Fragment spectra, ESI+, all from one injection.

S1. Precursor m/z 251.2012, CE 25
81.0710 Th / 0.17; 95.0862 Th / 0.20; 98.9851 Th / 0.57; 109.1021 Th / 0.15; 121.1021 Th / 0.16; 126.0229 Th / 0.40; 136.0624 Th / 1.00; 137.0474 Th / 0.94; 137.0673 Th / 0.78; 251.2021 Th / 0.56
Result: The ion is C16H27O2+. A better scan would help confirm this. Much of the strong signal is not assigned to this ion. The spectrum may be mixed. Elutes at 0.9 min.

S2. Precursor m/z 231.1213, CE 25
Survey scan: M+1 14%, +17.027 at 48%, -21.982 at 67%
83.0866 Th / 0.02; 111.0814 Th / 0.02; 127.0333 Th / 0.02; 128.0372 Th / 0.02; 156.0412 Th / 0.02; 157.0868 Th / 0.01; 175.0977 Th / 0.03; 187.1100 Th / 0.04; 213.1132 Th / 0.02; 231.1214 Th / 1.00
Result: No annotation. Elutes at 1.0 min.

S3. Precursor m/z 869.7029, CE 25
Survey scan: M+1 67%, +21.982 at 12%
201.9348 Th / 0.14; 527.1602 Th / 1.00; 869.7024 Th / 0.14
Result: Ion formula probably C53H98KO6+. This ion alone may not settle the call. Much of the strong signal is not assigned to this ion. Elutes at 1.0 min.

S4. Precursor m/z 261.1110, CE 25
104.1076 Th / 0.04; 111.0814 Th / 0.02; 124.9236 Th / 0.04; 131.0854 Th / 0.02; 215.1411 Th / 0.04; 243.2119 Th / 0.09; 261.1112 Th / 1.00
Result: The ion is C10H22KO5+. This ion alone may not settle the call. Elutes at 1.1 min.

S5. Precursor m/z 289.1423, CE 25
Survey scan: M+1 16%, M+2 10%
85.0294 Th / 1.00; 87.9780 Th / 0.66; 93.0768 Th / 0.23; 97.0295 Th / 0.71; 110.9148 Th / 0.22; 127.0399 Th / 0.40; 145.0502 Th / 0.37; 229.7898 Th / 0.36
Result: Formula candidates: C15H22NaO4+ (score 0.17, explains 72%). Low-mass fragments fit 127.0399 C6H7O3+, 97.0295 C5H5O2+, 85.0294 C4H5O2+. Elutes at 1.1 min.

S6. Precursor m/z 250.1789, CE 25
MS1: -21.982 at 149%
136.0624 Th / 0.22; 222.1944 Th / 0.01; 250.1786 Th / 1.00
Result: The ion is C13H25NNaO2+. This ion alone may not settle the call. Elutes at 1.1 min.

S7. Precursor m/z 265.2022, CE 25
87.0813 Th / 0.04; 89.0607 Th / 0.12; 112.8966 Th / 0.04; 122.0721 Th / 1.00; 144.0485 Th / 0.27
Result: Low-mass fragments fit 122.0721 C6H8N3+, 89.0607 C4H9O2+. The spectrum may be mixed. Elutes at 1.1 min.

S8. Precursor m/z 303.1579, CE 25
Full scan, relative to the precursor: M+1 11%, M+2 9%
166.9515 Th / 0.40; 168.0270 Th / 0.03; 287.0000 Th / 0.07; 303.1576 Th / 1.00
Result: Ion formula probably C16H24NaO4+. Elutes at 1.1 min.

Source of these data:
Organism or sample type: Mus musculus
Instrument: Thermo Q Exactive Plus Orbitrap
Run details: genotype: LBP overexpression knock-in (LBP KI/KI); treatment: normal diet; time: 16 weeks; method: positive mode, reversed phase C18; material: liver; chromatography: Reversed phase; ACQUITY UPLC CSH C18 (100 x 2.1mm,1.7um)
Dataset: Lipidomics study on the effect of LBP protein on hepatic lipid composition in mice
